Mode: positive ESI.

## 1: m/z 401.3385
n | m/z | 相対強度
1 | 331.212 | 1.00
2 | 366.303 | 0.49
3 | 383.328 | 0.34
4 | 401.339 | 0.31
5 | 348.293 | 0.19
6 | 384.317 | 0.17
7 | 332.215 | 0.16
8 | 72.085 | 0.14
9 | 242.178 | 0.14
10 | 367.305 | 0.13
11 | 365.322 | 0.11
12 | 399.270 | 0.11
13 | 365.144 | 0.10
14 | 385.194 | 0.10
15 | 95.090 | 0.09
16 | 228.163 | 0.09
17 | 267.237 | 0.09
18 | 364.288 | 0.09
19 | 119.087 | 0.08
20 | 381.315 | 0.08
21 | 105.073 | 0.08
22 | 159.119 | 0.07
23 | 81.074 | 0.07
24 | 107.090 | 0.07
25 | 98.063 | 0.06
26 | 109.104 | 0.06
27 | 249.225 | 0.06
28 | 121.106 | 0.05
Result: Ion C22H45N2O4+, likely [M+H]+ of C22H44N2O4; structure open. Retention 286 s.

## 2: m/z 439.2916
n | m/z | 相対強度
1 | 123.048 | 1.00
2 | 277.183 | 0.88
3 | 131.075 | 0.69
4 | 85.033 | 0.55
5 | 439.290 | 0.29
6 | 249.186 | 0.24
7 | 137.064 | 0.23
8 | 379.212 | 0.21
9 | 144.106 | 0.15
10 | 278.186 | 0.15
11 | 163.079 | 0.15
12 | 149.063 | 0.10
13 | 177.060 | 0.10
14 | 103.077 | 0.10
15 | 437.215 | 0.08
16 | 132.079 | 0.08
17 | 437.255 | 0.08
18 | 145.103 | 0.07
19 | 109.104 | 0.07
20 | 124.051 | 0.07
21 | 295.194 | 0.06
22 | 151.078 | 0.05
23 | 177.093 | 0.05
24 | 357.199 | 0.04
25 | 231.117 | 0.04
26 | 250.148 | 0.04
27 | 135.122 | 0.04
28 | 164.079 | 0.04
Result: Tentative composition C21H43O9+. This ion alone may not settle the call. Much of the strong signal is not assigned to this ion. Retention 289 s.

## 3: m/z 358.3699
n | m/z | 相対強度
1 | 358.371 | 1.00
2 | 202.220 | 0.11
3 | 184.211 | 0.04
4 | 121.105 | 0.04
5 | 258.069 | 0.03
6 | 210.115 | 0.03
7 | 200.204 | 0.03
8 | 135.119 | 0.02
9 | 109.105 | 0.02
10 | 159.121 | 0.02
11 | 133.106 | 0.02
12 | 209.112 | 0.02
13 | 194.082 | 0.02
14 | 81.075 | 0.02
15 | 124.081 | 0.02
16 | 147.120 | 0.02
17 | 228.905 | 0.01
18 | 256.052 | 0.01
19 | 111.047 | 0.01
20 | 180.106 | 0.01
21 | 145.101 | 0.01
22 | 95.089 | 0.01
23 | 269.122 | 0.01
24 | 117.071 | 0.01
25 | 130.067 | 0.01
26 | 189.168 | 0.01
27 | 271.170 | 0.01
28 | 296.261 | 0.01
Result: The ion is C22H48NO2+. This scan alone may not settle the call. Retention 285 s.

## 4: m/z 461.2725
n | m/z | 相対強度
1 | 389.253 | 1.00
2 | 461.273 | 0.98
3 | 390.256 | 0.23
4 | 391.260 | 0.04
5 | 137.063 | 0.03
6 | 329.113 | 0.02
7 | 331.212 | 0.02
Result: Ion C21H42NaO9+, likely [M+Na]+ of C21H42O9; structure open. Confidence 0.78. Retention 286 s.
Ranked candidates for C21H42O9 [M+Na]+: CC(O)COC(C)COC(C)COC(C)COC(C)COC(C)COCCC(=O)O: 0.24; CC(O)COC(C)COC(C)COC(C)COC(C)COC(C)COC(C)C(=O)O (in silico): 0.11; none of these: 0.65

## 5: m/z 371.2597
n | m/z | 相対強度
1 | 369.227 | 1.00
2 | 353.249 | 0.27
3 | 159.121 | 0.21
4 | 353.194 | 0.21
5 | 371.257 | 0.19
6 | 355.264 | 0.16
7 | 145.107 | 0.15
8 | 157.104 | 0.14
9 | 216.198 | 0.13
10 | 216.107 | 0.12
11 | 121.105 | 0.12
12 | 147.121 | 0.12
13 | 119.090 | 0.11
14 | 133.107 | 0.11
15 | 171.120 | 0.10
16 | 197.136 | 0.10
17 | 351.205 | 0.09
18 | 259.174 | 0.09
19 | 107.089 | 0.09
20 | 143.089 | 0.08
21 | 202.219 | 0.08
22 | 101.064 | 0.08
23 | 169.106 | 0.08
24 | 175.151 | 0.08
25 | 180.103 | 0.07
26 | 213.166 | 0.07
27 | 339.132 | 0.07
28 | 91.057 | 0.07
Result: The ion is C24H35O3+. Much of the strong signal is not assigned to this ion. Retention 285 s.

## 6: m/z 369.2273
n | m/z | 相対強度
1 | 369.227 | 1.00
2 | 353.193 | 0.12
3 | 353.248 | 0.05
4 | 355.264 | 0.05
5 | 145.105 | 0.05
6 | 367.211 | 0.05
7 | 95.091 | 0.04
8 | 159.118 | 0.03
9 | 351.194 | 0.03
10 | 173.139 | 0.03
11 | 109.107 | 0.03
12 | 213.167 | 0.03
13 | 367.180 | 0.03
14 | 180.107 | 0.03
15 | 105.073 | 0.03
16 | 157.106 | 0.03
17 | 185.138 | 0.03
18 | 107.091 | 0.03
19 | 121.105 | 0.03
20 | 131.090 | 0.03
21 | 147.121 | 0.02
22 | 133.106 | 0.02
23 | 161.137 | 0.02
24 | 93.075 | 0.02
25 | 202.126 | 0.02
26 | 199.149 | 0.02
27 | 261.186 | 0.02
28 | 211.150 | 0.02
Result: The ion is C18H34NaO6+. This ion alone may not settle the call. Retention 285 s.

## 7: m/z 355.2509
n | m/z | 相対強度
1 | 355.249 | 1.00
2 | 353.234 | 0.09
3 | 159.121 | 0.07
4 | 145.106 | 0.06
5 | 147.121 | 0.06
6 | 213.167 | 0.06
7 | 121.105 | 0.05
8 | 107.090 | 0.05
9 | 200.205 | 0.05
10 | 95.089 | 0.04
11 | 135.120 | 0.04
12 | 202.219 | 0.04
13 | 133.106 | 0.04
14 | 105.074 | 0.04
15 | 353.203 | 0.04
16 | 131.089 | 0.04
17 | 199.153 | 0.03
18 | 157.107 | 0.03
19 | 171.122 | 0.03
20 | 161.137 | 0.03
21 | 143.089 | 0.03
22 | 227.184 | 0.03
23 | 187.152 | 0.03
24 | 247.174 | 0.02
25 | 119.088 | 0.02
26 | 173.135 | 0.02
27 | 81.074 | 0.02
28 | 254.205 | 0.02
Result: Tentative composition C20H35O5+. This scan alone may not settle the call. Retention 290 s.

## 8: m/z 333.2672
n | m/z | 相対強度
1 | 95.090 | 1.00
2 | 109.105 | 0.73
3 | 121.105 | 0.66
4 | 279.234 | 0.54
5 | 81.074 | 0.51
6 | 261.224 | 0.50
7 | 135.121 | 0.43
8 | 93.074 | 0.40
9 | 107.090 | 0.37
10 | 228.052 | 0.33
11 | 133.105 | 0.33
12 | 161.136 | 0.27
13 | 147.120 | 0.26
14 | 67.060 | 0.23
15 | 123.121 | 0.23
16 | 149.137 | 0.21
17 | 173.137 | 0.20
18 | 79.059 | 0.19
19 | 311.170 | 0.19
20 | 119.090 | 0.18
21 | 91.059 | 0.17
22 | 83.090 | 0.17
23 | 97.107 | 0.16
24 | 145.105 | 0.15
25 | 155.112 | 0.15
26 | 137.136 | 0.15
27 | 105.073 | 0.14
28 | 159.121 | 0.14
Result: Ion C18H37O5+, likely [M+H]+ of C18H36O5; structure open. Much of the strong signal is not assigned to this ion. Retention 291 s.

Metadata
Sample origin: Mus musculus
Mass spectrometer: impact
This injection: latitude and longitude as deposited: 32.84 N, 117.26 W; time: day 28 post-infection; treatment: Trypanosoma cruzi infection (CL+Luc); health: Chagas disease (infected); infection phase: post; method: LC-MS C18 positive ESI, maXis Impact; extract: 50% methanol; material: feces
